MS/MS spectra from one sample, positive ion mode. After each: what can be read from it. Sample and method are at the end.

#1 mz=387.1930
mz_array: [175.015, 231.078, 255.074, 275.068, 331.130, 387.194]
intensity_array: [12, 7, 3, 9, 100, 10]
Mass differences fit C4H8 to 331.130. Candidate ion formulas, none certain: C19H32O6P+ 0.63; C24H28NaO3+ 0.09. Assuming C19H32O6P+: fragment formulas: 331.130 C15H24O6P+, 275.068 C11H16O6P+, 231.078 C10H16O4P+, 175.015 C6H8O4P+. Elutes at 225 s.

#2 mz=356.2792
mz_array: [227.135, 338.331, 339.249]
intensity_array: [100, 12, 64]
Ion formula C20H38NO4+; adduct and structure open. A better scan would help confirm this. Much of the strong signal is not assigned to this ion. Elutes at 227 s.

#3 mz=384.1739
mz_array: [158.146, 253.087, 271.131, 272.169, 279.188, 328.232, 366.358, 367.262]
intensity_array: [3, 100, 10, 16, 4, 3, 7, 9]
ann: [null, "C11H15N3O2S+•", null, null, null, null, null, null]
Tentatively Quetiapine, OCCOCCN1CCN(C2=Nc3ccccc3Sc3ccccc32)CC1 (C21H25N3O2S, [M+H]+). A better scan would help confirm this. Elutes at 232 s.
Structure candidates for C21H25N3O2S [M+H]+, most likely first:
Quetiapine, OCCOCCN1CCN(C2=Nc3ccccc3Sc3ccccc32)CC1, p=0.61
other, p=0.39

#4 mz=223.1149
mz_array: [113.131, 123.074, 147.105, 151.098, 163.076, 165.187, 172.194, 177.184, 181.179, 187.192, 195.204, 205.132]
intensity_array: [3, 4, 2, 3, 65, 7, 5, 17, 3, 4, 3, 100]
Ion formula C13H19OS+; adduct and structure open. A better scan would help confirm this. Much of the strong signal is not assigned to this ion. Elutes at 236 s.

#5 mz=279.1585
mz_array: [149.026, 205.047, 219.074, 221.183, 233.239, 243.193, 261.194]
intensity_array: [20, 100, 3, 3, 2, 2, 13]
Ion formula C16H23O4+; adduct and structure open. A better scan would help confirm this. Much of the strong signal is not assigned to this ion. Elutes at 246 s.

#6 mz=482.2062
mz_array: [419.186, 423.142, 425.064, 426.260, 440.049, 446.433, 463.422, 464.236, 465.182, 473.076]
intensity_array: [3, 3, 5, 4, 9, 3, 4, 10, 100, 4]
Candidate ion formulas, none certain: C29H28N3O4+ 0.52. Elutes at 249 s.

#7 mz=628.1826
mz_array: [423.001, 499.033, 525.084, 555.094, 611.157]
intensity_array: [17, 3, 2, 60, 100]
Mass differences fit NH3 to 611.157. Candidate ion formulas, none certain: C22H34N3O18+ 0.81; C25H35NNaO16+ 0.13. Assuming C22H34N3O18+: assigned ions: 611.157 C22H31N2O18+, 555.094 C18H23N2O18+, 423.001 C8H11N2O18+. Elutes at 250 s.

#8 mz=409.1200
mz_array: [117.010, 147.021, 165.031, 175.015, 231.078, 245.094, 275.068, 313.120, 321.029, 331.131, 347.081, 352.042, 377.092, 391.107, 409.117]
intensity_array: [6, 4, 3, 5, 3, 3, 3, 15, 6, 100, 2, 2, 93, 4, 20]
Reads as metal adduct ion. Elutes at 255 s.

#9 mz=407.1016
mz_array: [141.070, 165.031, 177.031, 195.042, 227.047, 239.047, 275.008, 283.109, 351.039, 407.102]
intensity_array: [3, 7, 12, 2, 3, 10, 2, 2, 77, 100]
ann: ["C11H9+", "C5H10O4P+", "C6H10O4P+", null, null, "C11H12O4P+", null, null, "C12H17O8P2+", "C16H25O8P2+ (precursor)"]
Ion formula probably C16H25O8P2+. Elutes at 265 s.
Structure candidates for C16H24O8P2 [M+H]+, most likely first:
COP1(=O)OCC2(CO1)COP(=O)(Oc1ccc(C(C)(C)C)cc1)OC2 (in silico), p=0.14
other, p=0.86

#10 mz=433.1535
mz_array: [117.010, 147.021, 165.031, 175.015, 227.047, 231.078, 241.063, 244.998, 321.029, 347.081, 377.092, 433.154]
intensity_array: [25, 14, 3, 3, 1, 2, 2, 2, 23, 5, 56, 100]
ann: [null, "C5H8O3P+", "C5H10O4P+", "C6H8O4P+", null, null, "C11H14O4P+", "C5H11O7P2+", "C11H15O7P2+", "C14H21O6P2+", "C15H23O7P2+", "C19H31O7P2+ (precursor)"]
Ion formula probably C19H31O7P2+. Elutes at 266 s.
Structure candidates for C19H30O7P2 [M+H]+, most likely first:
CC(C)(C)c1ccc(OP2(=O)OCC3(COP(=O)(O)C3)CO2)c(C(C)(C)C)c1 (in silico), p=0.16
other, p=0.84

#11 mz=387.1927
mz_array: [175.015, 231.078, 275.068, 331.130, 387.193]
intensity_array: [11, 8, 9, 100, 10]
ann: [null, null, null, "C18H15N6O+", "C22H23N6O+ (precursor)"]
Ion formula probably C22H23N6O+. Another ion of the same compound would help confirm this. Elutes at 273 s.

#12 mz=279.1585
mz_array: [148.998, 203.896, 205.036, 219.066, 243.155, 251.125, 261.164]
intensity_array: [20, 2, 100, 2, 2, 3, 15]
Ion formula C16H23O4+; adduct and structure open. A better scan would help confirm this. Much of the strong signal is not assigned to this ion. Elutes at 276 s.

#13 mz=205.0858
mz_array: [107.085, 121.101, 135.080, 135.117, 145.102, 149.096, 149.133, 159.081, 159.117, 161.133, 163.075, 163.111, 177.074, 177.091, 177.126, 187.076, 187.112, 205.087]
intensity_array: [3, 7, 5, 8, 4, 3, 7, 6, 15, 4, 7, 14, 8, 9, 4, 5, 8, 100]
Ion formula probably C12H13O3+. Elutes at 284 s.

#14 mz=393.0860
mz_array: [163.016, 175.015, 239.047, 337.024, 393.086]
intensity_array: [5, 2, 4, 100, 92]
Mass differences fit C4H8 to 337.024. Candidate ion formulas, none certain: C15H23O8P2+ 0.52; C20H19NaO5P+ 0.15. If right, neutral C15H22O8P2, [M+H]+. Assuming C15H23O8P2+: assigned ions: 337.024 C11H15O8P2+, 163.016 C5H8O4P+. Elutes at 290 s.

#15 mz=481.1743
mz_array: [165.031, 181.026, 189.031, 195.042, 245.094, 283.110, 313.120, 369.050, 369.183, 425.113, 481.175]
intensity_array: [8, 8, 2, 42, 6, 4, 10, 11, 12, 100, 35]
Mass differences fit C4H8 to 425.113. Candidate ion formulas, none certain: C20H35O9P2+ 0.44; C25H31NaO6P+ 0.20. Elutes at 296 s.

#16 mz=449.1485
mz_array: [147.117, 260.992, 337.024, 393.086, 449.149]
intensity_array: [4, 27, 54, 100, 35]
Mass differences fit C4H8 to 393.086. Candidate ion formulas, none certain: C19H31O8P2+ 0.47; C24H27NaO5P+ 0.11. Elutes at 298 s.

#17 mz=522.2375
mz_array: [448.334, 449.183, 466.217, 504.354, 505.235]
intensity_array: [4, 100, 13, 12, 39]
Ion formula probably C32H32N3O4+. A better scan would help confirm this. Elutes at 301 s.

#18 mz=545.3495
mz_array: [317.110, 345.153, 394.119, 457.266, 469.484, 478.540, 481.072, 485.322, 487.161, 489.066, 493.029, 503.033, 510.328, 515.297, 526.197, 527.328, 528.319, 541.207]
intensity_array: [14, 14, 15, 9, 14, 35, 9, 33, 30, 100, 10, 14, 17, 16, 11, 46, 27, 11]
Ion formula probably C31H50N2O4P+. Another ion of the same compound would help confirm this. Much of the strong signal is not assigned to this ion. Elutes at 308 s.

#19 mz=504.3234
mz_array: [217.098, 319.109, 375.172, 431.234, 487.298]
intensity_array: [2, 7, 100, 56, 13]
ann: [null, "C17H20O4P+", "C21H28O4P+", "C25H36O4P+", "C29H44O4P+"]
Ion formula probably C29H47NO4P+. Elutes at 310 s.
Structure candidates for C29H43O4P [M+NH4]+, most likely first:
CC(C)(C)c1cc2c(c(C(C)(C)C)c1)OP(=O)(O)Oc1c(cc(C(C)(C)C)cc1C(C)(C)C)C2, p=0.47
other, p=0.53

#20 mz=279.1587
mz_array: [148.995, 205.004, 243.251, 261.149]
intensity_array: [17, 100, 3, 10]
Ion formula C16H23O4+; adduct and structure open. A better scan would help confirm this. Much of the strong signal is not assigned to this ion. Elutes at 311 s.

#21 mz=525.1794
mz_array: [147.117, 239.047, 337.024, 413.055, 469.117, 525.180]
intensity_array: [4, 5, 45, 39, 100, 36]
ann: ["C11H15+", "C11H12O4P+", "C11H15O8P2+", "C17H19O8P2+", "C21H27O8P2+", "C25H35O8P2+ (precursor)"]
Ion formula probably C25H35O8P2+. Elutes at 311 s.
Structure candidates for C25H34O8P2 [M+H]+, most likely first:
CC(C)(C)c1ccc(OP2(=O)OCC3(COP(=O)(Oc4ccccc4)OC3)CO2)c(C(C)(C)C)c1 (in silico), p=0.13
other, p=0.87

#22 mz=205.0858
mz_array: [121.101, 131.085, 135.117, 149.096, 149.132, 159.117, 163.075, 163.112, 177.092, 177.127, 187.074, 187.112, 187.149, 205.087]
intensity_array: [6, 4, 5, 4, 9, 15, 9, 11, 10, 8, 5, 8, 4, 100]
Ion formula probably C12H13O3+. A better scan would help confirm this. Elutes at 317 s.

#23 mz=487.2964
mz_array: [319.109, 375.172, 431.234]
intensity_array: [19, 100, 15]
ann: ["C17H20O4P+", "C21H28O4P+", "C25H36O4P+"]
Tentatively CC(C)(C)c1cc2c(c(C(C)(C)C)c1)OP(=O)(O)Oc1c(cc(C(C)(C)C)cc1C(C)(C)C)C2 (C29H43O4P, [M+H]+). Class: Organic phosphoric acids and derivatives. Elutes at 330 s.
Structure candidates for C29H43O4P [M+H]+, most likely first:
CC(C)(C)c1cc2c(c(C(C)(C)C)c1)OP(=O)(O)Oc1c(cc(C(C)(C)C)cc1C(C)(C)C)C2, p=0.54
CC(C)(C)c1ccc2c(C(C)(C)C)c1Cc1c(C(C)(C)C)ccc(c1C(C)(C)C)OP(=O)(O)O2, p=0.04
COP1(=O)Oc2c(cc(C(C)(C)C)cc2C(C)(C)C)-c2cc(C(C)(C)C)cc(C(C)(C)C)c2O1, p=0.04
CC(C)(C)c1cc2c(c(C(C)(C)C)c1)Cc1c(cc(C(C)(C)C)cc1C(C)(C)C)OP(=O)(O)O2, p=0.04
other, p=0.34

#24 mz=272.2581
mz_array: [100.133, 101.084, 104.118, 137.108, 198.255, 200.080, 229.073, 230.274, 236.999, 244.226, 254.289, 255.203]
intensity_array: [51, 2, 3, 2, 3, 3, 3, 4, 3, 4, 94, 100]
Ion formula C16H34NO2+; adduct and structure open. A better scan would help confirm this. Elutes at 335 s.

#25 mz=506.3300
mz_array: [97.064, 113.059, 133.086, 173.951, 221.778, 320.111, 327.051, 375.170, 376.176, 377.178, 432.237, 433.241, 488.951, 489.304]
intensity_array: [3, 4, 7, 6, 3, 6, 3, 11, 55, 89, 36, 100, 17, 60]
Ion formula probably C29H47NO4P+. What was isolated is the M+2 isotope of that ion. Elutes at 336 s.

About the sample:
MS platform: LTQ Velos ETD
Study design: Cerebrospinal fluid from patients with undiagnosed diseases, their relatives and a reference population of people with no known metabolic disease was analysed by lipidomics and metabolomics. Each patient is compared against the reference population to find outlying metabolites and lipids.
Method: LC-MS/MS lipidomics, positive mode
Run type: pooled QC
Study: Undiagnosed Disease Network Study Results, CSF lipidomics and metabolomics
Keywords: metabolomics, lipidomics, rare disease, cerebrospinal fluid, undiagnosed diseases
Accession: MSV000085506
